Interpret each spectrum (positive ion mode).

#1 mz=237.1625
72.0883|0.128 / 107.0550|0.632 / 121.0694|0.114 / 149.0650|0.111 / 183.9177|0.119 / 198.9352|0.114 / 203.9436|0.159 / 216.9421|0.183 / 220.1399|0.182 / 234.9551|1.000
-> Tentative composition C13H21N2O2+. The call may need more than this one scan. Much of the strong signal is not assigned to this ion. Elutes at 1.3 min.

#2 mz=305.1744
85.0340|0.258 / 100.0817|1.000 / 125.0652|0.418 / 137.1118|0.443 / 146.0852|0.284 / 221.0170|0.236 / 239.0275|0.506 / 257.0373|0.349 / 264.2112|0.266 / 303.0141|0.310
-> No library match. No formula scored well. Elutes at 2.3 min.

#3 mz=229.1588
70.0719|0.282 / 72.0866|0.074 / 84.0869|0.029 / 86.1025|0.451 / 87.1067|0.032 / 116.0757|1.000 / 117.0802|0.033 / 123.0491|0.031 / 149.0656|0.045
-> Tentative composition C16H21O+. Possibly formed in the source. Much of the strong signal is not assigned to this ion. Elutes at 2.4 min.

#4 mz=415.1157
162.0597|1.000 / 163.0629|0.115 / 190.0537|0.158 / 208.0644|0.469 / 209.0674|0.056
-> Composition C20H19N2O8+; not identified further. Elutes at 2.7 min.

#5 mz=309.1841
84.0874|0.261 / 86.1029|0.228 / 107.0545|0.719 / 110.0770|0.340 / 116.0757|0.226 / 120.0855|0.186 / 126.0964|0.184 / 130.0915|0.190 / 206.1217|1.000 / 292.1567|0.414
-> Tentative composition C16H25N2O4+. This scan alone may not settle the call. Much of the strong signal is not assigned to this ion. Elutes at 2.8 min.

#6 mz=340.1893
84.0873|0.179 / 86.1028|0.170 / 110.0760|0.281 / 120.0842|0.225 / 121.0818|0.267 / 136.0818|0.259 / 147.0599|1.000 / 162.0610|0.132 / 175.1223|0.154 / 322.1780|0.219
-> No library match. No formula scored well. Precursor loses H2O to 322.1780. Elutes at 2.8 min.

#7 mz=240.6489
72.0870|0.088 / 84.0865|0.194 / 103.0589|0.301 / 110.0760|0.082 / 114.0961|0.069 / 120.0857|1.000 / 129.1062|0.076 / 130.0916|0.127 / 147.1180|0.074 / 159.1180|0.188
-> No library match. No formula scored well. Elutes at 2.9 min.

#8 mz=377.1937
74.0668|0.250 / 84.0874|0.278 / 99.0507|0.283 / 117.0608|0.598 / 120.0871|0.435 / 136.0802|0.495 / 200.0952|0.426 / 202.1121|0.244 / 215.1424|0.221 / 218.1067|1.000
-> Composition C16H29N2O8+; not identified further. This scan alone may not settle the call. Much of the strong signal is not assigned to this ion. Elutes at 2.9 min.

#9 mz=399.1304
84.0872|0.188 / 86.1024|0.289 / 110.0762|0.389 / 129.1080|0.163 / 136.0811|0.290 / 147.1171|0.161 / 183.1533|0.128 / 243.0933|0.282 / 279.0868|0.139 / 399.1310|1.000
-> Tentative composition C17H20N4NaO6+. This ion alone may not settle the call. Elutes at 3.2 min.

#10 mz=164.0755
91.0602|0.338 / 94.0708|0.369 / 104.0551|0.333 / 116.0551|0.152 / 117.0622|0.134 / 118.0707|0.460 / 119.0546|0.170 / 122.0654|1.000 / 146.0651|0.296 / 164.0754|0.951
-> Tentative composition C6H14NO2S+. This scan alone may not settle the call. Much of the strong signal is not assigned to this ion. Elutes at 3.2 min.

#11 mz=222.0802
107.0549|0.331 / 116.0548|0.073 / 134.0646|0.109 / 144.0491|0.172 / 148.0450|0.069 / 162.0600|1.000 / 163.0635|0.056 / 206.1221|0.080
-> C8H16NO4S+; most likely C8H15NO4S as [M+H]+. No structure assigned. Elutes at 3.4 min.
Peaks:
  162.0600 = C6H12NO2S+ (C2H4O2 lost)
  144.0491 = C6H10NOS+ (C2H6O3 lost)
  134.0646 = C5H12NOS+ (C3H4O3 lost)

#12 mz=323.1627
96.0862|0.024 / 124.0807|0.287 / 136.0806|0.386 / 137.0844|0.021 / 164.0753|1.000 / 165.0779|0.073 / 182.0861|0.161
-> Composition C16H23N2O5+; not identified further. This scan alone may not settle the call. Much of the strong signal is not assigned to this ion. Elutes at 3.4 min.

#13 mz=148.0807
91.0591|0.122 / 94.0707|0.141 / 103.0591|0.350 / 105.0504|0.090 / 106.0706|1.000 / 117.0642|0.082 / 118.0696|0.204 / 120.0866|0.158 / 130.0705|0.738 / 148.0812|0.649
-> Tentative composition C6H14NOS+. This scan alone may not settle the call. Elutes at 3.6 min.

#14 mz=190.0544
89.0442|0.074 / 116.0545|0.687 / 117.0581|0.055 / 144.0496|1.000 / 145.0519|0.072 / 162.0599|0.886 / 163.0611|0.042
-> Likely metal adduct ion. Elutes at 3.6 min.

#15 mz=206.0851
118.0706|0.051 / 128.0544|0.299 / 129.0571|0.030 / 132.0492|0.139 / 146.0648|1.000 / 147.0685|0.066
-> Tentative composition C11H12NO3+. Much of the strong signal is not assigned to this ion. Elutes at 3.7 min.

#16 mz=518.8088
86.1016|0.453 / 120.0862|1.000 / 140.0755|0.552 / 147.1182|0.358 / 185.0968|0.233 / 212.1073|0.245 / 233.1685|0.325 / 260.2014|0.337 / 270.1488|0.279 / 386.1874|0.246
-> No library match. No formula scored well. Small ions: 147.1182 C11H15+. Elutes at 3.8 min.

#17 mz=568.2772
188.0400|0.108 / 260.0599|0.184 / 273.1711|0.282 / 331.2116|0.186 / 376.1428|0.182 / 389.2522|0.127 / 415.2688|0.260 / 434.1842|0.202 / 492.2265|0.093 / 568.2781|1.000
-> C27H39N5NaO7+; most likely C27H39N5O7 as [M+Na]+. No structure assigned. This ion alone may not settle the call. Elutes at 4.1 min.

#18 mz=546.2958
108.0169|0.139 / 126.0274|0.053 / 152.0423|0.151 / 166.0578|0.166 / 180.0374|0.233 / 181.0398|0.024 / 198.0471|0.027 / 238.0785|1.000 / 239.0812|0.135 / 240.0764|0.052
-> Composition C27H40N5O7+; not identified further. This scan alone may not settle the call. Elutes at 4.1 min.
Peaks:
  238.0785 = C5H12N5O6+

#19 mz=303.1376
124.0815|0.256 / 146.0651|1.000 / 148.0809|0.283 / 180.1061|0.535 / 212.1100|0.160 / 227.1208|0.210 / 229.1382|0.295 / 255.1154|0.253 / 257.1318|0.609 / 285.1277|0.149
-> Composition C16H19N2O4+; not identified further. This scan alone may not settle the call. Much of the strong signal is not assigned to this ion. Elutes at 4.1 min.

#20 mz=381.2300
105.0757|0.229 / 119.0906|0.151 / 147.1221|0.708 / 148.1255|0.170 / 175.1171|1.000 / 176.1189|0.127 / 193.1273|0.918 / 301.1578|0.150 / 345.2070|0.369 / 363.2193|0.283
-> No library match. No formula scored well. Precursor loses H2O to 363.2193, 2 H2O to 345.2070. Elutes at 4.2 min.

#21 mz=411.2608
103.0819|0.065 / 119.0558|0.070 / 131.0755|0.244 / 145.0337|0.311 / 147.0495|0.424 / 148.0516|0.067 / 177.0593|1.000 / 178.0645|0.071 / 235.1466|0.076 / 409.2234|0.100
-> Tentative composition C19H39O9+. This ion alone may not settle the call. Elutes at 4.3 min.

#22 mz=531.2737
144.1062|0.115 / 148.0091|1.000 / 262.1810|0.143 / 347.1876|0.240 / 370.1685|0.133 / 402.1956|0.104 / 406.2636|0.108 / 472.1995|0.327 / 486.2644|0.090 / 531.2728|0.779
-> C23H44N2NaO8S+; most likely C23H44N2O8S as [M+Na]+. No structure assigned. Elutes at 4.4 min.
Peaks:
  531.2728 = C23H44N2NaO8S+ precursor
  472.1995 = C20H35NNaO8S+ (C3H9N lost)
  406.2636 = C20H40NO5S+ (C3H4NNaO3 lost)
  370.1685 = C16H29NNaO5S+ (C7H15NO3 lost)
Chance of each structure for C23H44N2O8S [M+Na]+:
  C[N+](C)(C)CC(CC(=O)[O-])OC(=O)CCCCCCCCCCCCC(=O)NCCS(=O)(=O)O (in silico) 20%
  something else 80%

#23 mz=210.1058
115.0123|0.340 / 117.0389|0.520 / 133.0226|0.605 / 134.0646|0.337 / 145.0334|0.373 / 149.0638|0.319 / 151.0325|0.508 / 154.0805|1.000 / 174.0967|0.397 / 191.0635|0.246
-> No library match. No formula scored well. Precursor loses C3H9N to 151.0325. Elutes at 4.5 min.

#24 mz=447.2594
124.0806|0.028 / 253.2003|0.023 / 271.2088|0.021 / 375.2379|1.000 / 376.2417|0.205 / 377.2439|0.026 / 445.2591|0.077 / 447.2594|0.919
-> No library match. Candidate ion formulas, none certain: C26H39O4S+ (69% of fragment height). Elutes at 4.6 min.

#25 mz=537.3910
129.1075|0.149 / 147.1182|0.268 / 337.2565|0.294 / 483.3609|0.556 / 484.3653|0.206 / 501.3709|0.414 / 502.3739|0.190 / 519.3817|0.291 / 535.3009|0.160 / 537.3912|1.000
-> Composition C30H53N2O6+; not identified further. This scan alone may not settle the call. Elutes at 4.6 min.
Peaks:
  537.3912 = C30H53N2O6+ precursor
  519.3817 = C30H51N2O5+ (H2O lost)
  501.3709 = C30H49N2O4+ (2 H2O lost)
  483.3609 = C30H47N2O3+ (3 H2O lost)
  147.1182 = C11H15+
Chance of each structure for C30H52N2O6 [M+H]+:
  Lys-CA, CC(CCC(=O)NC(CCCCN)C(=O)O)C1CCC2C3C(O)CC4CC(O)CCC4(C)C3CC(O)C12C 18%
  CC(CCC(=O)C(N)(CCCCN)C(=O)O)C1CCC2C3C(O)CC4CC(O)CCC4(C)C3CC(O)C12C 5%
  something else 77%

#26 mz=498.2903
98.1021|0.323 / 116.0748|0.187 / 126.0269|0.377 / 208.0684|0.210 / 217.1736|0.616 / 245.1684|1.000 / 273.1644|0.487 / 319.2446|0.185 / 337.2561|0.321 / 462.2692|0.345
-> Tentative composition C26H44NO6S+. Elutes at 4.6 min.

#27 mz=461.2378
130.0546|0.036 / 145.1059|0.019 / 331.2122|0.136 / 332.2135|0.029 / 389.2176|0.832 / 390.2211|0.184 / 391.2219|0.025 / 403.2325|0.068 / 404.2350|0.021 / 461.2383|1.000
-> Tentative composition C20H38NaO10+. Elutes at 4.6 min.
Chance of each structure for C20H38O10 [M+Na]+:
  C=CCOCCOCCOCCOCCOCCOCCOCCOCCC(=O)O 47%
  something else 53%

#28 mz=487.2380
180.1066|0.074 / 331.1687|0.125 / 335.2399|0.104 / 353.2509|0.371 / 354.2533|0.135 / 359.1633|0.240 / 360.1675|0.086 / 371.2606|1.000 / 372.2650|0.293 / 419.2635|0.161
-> Tentative composition C24H39O8S+. Elutes at 4.7 min.

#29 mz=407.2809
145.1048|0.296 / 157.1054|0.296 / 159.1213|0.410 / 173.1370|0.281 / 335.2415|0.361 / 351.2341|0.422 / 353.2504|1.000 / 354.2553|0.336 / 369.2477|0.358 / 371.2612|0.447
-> Composition C24H39O5+; not identified further. This scan alone may not settle the call. Much of the strong signal is not assigned to this ion. Elutes at 4.8 min.

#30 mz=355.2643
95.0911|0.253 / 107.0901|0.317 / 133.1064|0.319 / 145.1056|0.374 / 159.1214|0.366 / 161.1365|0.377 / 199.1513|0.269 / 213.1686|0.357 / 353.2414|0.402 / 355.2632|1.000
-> Tentative composition C24H35O2+. Much of the strong signal is not assigned to this ion. Elutes at 4.9 min.

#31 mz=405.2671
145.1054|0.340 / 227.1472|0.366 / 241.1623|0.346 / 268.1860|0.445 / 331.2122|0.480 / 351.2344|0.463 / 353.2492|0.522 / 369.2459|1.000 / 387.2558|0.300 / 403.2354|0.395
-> Composition C24H37O5+; not identified further. This scan alone may not settle the call. Much of the strong signal is not assigned to this ion. Elutes at 4.9 min.

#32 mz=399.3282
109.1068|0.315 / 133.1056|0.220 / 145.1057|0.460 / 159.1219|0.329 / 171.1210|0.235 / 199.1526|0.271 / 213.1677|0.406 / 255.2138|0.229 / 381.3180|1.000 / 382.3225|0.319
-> Composition C27H43O2+; not identified further. This scan alone may not settle the call. Much of the strong signal is not assigned to this ion. Elutes at 4.9 min.

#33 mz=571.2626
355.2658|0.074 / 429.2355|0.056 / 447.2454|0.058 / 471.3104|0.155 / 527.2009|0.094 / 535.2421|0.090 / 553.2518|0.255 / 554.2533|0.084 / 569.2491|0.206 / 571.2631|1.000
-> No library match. No formula scored well. Precursor loses H2O to 553.2518, 2 H2O to 535.2421. Elutes at 4.9 min.

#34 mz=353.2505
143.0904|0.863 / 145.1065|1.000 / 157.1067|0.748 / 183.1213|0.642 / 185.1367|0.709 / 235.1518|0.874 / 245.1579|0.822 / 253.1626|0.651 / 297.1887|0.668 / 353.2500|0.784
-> Tentative composition C24H33O2+. This scan alone may not settle the call. Much of the strong signal is not assigned to this ion. Elutes at 5.1 min.

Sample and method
Organism or sample type: Mus musculus
Instrument: impact
Sample metadata: extract: 50% methanol; latitude and longitude as deposited: 32.84 N, 117.26 W; health: Chagas disease (infected); infection phase: post; time: day 21 post-infection; material: feces; method: LC-MS C18 positive ESI, maXis Impact; treatment: Trypanosoma cruzi infection (CL+Luc)
Tags: Chagas, fecal, Trypanosoma cruzi
